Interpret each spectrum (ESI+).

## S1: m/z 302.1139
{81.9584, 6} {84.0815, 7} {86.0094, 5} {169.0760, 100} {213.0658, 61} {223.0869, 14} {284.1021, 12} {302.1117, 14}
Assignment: Tentative composition C15H16N3O4+. (p = 0.81). Observed at 2.2 min.
Fragment ions: m/z 84.0815 C5H10N+; m/z 169.0760 C11H9N2+ (C4H7NO4 lost); m/z 213.0658 C12H9N2O2+ (C3H7NO2 lost); m/z 223.0869 C14H11N2O+ (CH5NO3 lost); m/z 284.1021 C15H14N3O3+ (H2O lost); m/z 302.1117 C15H16N3O4+ precursor

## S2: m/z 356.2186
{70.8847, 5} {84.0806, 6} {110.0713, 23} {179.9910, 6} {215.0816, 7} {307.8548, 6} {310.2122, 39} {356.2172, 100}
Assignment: Ranked ion formulas (unconfirmed): C17H30N3O5+, score 0.18. Precursor loses CH2O2 to 310.2122. Fragments with one fitting formula: 110.0713 C5H8N3+, 84.0806 C5H10N+. Possible markers: 110.0713 (histidine immonium). Observed at 2.2 min.

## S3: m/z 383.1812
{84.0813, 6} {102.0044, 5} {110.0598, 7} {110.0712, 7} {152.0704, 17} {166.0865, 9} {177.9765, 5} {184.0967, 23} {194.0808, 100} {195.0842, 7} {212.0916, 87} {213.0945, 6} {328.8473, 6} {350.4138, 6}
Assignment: Ranked ion formulas (unconfirmed): C18H27N2O7+, score 0.72. If C18H27N2O7+: main product ions: 212.0916 C10H14NO4+, 194.0808 C10H12NO3+, 184.0967 C9H14NO3+, 166.0865 C9H12NO2+, 152.0704 C8H10NO2+, 110.0598 C6H8NO+, 84.0813 C5H10N+. Observed at 2.3 min.

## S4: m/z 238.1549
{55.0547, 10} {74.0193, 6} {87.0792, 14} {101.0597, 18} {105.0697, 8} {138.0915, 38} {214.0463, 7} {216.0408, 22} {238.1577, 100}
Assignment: Fragments with one fitting formula: 138.0915 C8H12NO+, 105.0697 C8H9+, 101.0597 C5H9O2+, 55.0547 C4H7+. Observed at 2.4 min.

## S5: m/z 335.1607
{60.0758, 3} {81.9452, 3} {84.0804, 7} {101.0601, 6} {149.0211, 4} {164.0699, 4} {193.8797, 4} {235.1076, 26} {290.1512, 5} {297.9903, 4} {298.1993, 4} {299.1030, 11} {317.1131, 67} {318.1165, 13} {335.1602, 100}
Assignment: Fragments with one fitting formula: 101.0601 C5H9O2+, 84.0804 C5H10N+. Observed at 2.4 min.

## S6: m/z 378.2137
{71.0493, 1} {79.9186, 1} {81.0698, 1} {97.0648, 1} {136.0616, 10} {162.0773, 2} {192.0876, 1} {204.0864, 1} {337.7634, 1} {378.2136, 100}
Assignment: Ranked ion formulas (unconfirmed): C18H28N5O4+, score 0.32. Fragments with one fitting formula: 162.0773 C7H8N5+, 136.0616 C5H6N5+, 97.0648 C6H9O+, 81.0698 C6H9+, 71.0493 C4H7O+. Possible markers: 136.0616 (protonated adenine). Observed at 2.4 min.

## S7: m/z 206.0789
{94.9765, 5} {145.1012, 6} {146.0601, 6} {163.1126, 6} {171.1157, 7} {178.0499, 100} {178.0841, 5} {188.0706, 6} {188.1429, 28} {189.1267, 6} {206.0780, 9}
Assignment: The ion is C9H13NNaO3+. This ion alone may not settle the call. Observed at 2.4 min.

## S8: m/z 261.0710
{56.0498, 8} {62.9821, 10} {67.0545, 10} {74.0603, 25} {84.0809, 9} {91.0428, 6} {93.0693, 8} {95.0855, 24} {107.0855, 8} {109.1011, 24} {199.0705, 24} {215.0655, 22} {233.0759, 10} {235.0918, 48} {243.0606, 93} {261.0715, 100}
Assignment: Precursor loses H2O to 243.0606, CO to 233.0759, CH2O2 to 215.0655. Fragments with one fitting formula: 107.0855 C8H11+, 95.0855 C7H11+, 74.0603 C3H8NO+, 67.0545 C5H7+, 56.0498 C3H6N+. Observed at 2.5 min.

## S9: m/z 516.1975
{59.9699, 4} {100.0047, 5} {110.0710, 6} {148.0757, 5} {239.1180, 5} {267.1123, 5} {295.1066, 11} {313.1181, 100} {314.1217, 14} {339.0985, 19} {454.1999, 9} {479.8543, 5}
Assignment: Precursor loses C8H13NO5 to 313.1181. Fragments with one fitting formula: 110.0710 C5H8N3+. Observed at 2.5 min.

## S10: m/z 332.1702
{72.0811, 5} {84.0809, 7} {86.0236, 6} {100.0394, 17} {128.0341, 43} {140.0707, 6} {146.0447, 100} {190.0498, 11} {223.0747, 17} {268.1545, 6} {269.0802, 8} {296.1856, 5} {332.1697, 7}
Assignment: Likely formula C15H25NO7 ([M+H]+, ion C15H26NO7+). (p = 0.70). Observed at 2.5 min.
Fragment ions: m/z 72.0811 C4H10N+; m/z 84.0809 C5H10N+; m/z 86.0236 C3H4NO2+; m/z 100.0394 C4H6NO2+; m/z 128.0341 C5H6NO3+; m/z 140.0707 C7H10NO2+ (C8H16O5 lost); m/z 146.0447 C5H8NO4+ (C10H18O3 lost); m/z 268.1545 C14H22NO4+ (CH2O2 + H2O lost); m/z 332.1697 C15H26NO7+ precursor

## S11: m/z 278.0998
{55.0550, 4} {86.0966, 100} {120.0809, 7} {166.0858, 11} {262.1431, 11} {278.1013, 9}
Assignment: Tentative composition C12H17NNaO5+. This ion alone may not settle the call. (p = 0.76). Observed at 2.5 min.
Fragment ions: m/z 55.0550 C4H7+; m/z 86.0966 C5H12N+ (C7H5NaO5 lost); m/z 120.0809 C8H10N+ (C4H7NaO5 lost); m/z 166.0858 C9H12NO2+ (C3H5NaO3 lost); m/z 278.1013 C12H17NNaO5+ precursor

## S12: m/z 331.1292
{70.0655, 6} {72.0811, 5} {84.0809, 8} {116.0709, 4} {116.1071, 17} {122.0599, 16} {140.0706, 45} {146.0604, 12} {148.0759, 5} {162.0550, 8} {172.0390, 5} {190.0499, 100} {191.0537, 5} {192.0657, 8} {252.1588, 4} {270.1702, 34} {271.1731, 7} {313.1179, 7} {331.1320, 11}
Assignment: Fragments with one fitting formula: 140.0706 C7H10NO2+, 122.0599 C7H8NO+, 116.1071 C6H14NO+, 84.0809 C5H10N+, 72.0811 C4H10N+, 70.0655 C4H8N+. Observed at 2.6 min.

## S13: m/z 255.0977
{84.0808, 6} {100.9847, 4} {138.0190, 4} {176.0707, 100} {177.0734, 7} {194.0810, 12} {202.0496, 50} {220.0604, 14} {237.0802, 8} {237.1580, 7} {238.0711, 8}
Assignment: Likely formula C11H11NO5 ([M+NH4]+, ion C11H15N2O5+). (p = 0.84). Observed at 2.6 min.
Fragment ions: m/z 84.0808 C5H10N+ (C6H5NO5 lost); m/z 138.0190 C6H4NO3+ (C5H11NO2 lost); m/z 176.0707 C10H10NO2+ (CH5NO3 lost); m/z 194.0810 C10H12NO3+ (CH3NO2 lost); m/z 202.0496 C11H8NO3+ (2 H2O + NH3 lost); m/z 220.0604 C11H10NO4+ (H2O + NH3 lost); m/z 238.0711 C11H12NO5+ (NH3 lost)

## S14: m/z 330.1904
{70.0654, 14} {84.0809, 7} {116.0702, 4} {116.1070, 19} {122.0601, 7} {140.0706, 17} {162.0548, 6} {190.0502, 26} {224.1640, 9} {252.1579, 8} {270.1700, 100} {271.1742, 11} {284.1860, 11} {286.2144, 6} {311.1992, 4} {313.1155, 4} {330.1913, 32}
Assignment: Likely formula C16H27NO6 ([M+H]+, ion C16H28NO6+). This scan alone may not settle the call. (p = 0.79). Observed at 2.6 min.
Fragment ions: m/z 70.0654 C4H8N+; m/z 84.0809 C5H10N+; m/z 116.0702 C5H10NO2+; m/z 116.1070 C6H14NO+; m/z 122.0601 C7H8NO+; m/z 140.0706 C7H10NO2+ (C9H18O4 lost); m/z 162.0548 C9H8NO2+ (C7H20O4 lost); m/z 224.1640 C13H22NO2+ (C3H6O4 lost); m/z 270.1700 C14H24NO4+ (C2H4O2 lost); m/z 284.1860 C15H26NO4+ (CH2O2 lost); m/z 330.1913 C16H28NO6+ precursor

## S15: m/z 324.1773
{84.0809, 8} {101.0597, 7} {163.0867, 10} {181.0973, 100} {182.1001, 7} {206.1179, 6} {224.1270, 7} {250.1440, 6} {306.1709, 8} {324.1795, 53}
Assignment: Tentative composition C15H27NNaO5+. This ion alone may not settle the call. Observed at 2.6 min.

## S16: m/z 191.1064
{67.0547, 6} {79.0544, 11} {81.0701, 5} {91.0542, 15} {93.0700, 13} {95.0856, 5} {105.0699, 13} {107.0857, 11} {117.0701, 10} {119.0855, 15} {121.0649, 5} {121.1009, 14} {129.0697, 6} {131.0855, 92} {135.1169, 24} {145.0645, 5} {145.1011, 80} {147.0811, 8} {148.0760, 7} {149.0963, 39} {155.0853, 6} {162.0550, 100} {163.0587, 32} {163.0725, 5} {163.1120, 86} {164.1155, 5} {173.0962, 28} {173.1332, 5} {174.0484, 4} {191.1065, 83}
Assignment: The ion is C12H15O2+. (p = 1.00). Observed at 2.7 min.
Fragment ions: m/z 67.0547 C5H7+ (C7H8O2 lost); m/z 79.0544 C6H7+ (C6H8O2 lost); m/z 81.0701 C6H9+ (C6H6O2 lost); m/z 91.0542 C7H7+ (C5H8O2 lost); m/z 93.0700 C7H9+ (C5H6O2 lost); m/z 95.0856 C7H11+ (C5H4O2 lost); m/z 105.0699 C8H9+ (C4H6O2 lost); m/z 107.0857 C8H11+ (C4H4O2 lost); m/z 117.0701 C9H9+ (C3H6O2 lost); m/z 119.0855 C9H11+ (C3H4O2 lost); m/z 121.0649 C8H9O+ (C4H6O lost); m/z 121.1009 C9H13+ (C3H2O2 lost); m/z 129.0697 C10H9+ (C2H6O2 lost); m/z 131.0855 C10H11+ (C2H4O2 lost); m/z 135.1169 C10H15+ (C2O2 lost); m/z 145.0645 C10H9O+ (C2H6O lost); m/z 145.1011 C11H13+ (CH2O2 lost); m/z 147.0811 C10H11O+ (C2H4O lost); m/z 149.0963 C10H13O+ (C2H2O lost); m/z 155.0853 C12H11+ (2 H2O lost); m/z 163.1120 C11H15O+ (CO lost); m/z 173.0962 C12H13O+ (H2O lost); m/z 191.1065 C12H15O2+ precursor
Candidates, with the chance of each: 0.09 CCC=Cc1oc(O)c2c1CCC=C2 as [M+H]+; 0.05 O=C1CC2CCC(=O)C2CC=CCCO1 as [M+H-H2O]+; 0.04 O=C(O)CCCCCCC1=CC=CC1=O as [M+H-H2O]+ (in silico); 0.82 other

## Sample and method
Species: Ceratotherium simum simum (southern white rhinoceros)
Acquired on: Q Exactive
Preparation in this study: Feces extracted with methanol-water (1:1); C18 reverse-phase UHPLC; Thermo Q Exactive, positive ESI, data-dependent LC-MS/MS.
This injection: sex: female; method: C18 reverse phase, positive ESI, Q Exactive; latitude and longitude as deposited: 32.88 N, 117.23 W; setting: zoo; material: feces; extract: methanol-water (1:1); health: healthy
Data set: SD Zoo - Rhino fecal samples 2019
Tags: Rhino, fecal
Accession: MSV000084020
